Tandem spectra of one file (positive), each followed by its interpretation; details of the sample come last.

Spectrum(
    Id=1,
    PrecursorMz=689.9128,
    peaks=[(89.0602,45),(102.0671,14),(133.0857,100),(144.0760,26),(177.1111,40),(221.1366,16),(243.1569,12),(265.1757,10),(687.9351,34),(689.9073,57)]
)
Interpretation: Low-mass fragments fit 144.0760 C5H10N3O2+, 89.0602 C4H9O2+. Often a marker: 89.0602 (polyethylene glycol unit); isomers are possible. tR 3.9 min.

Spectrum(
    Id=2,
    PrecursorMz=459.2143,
    peaks=[(133.0866,6),(180.0811,10,"C13H10N+"),(190.0656,12,"C14H8N+"),(191.0736,8),(207.0921,100,"C14H11N2+"),(208.0955,17),(225.1027,7,"C14H13N2O+"),(431.2094,20),(432.2114,6),(459.2140,63,"C25H27N6O3+ (precursor)")]
)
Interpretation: C25H27N6O3+; most likely C25H26N6O3 as [M+H]+. No structure assigned. Class: Benzene and substituted derivatives. tR 3.9 min.
Possible structures for C25H26N6O3 [M+H]+ (probability): CCCCc1nc(C)c(CC(=O)O)c(=O)n1Cc1ccc(-c2ccccc2-c2nn[nH]n2)cc1: 30%; CC(=O)CCC1=NC2(CCC(O)C2)C(=O)N1Cc1ccc(-c2ccccc2-c2nn[nH]n2)cc1: 24%; something else: 46%

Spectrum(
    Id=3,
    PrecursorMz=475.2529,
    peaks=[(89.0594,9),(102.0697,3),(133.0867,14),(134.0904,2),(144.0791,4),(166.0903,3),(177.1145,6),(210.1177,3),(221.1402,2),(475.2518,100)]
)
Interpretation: Low-mass fragments fit 89.0594 C4H9O2+. Often a marker: 89.0594 (polyethylene glycol unit); isomers are possible. tR 3.9 min.

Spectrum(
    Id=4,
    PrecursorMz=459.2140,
    peaks=[(180.0815,8,"C13H10N+"),(190.0660,11),(191.0716,7),(207.0916,100,"C14H11N2+"),(208.0959,18),(225.1034,8),(235.0983,8,"C14H11N4+"),(431.2079,24),(432.2107,7),(459.2136,83,"C25H27N6O3+ (precursor)")]
)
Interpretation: C25H27N6O3+; most likely C25H26N6O3 as [M+H]+. No structure assigned. Class: Benzene and substituted derivatives. tR 3.9 min.
Possible structures for C25H26N6O3 [M+H]+ (probability): CCCCc1nc(C)c(CC(=O)O)c(=O)n1Cc1ccc(-c2ccccc2-c2nn[nH]n2)cc1: 30%; CC(=O)CCC1=NC2(CCC(O)C2)C(=O)N1Cc1ccc(-c2ccccc2-c2nn[nH]n2)cc1: 24%; something else: 46%

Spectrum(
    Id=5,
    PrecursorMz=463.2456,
    peaks=[(100.0760,13,"C5H10NO+"),(166.1232,6,"C10H16NO+"),(184.1331,12,"C10H18NO2+"),(207.0922,9,"C14H11N2+"),(208.0951,5),(212.1283,100,"C11H18NO3+"),(213.1317,11),(235.0979,15,"C14H11N4+"),(252.1240,8,"C14H14N5+")]
)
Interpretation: Best ion formula, uncertain: C25H31N6O3+. tR 3.9 min.

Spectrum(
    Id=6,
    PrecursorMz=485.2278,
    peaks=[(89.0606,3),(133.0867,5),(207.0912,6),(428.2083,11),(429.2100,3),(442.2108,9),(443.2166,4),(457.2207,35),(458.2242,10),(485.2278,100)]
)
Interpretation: Best ion formula, uncertain: C25H30N6NaO3+. This scan alone may not settle the call. tR 3.9 min.

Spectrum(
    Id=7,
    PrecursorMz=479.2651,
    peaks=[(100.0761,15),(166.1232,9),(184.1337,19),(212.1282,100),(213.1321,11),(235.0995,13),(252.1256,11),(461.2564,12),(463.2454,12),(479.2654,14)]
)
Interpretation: Best ion formula, uncertain: C26H39O8+. This scan alone may not settle the call. Much of the strong signal is not assigned to this ion. tR 3.9 min.

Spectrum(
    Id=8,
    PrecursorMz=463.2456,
    peaks=[(100.0762,12,"C5H10NO+"),(166.1214,5,"C10H16NO+"),(184.1339,15,"C10H18NO2+"),(207.0914,7,"C14H11N2+"),(208.0946,7),(212.1286,100,"C11H18NO3+"),(213.1309,11),(235.0965,15,"C14H11N4+"),(252.1246,9,"C14H14N5+")]
)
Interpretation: Best ion formula, uncertain: C25H31N6O3+. tR 3.9 min.

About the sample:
Organism: Homo sapiens
MS platform: maXis impact HD
Study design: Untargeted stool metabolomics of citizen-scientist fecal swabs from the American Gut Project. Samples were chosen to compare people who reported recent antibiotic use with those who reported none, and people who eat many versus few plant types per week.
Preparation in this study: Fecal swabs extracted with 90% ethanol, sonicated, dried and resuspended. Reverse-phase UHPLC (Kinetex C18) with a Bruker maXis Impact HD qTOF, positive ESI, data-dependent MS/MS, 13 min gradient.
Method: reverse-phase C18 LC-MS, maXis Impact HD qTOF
Material: stool (fecal swab)
Extract: 90% ethanol-water
Dataset: American Gut Phase 1 - Metabolomics
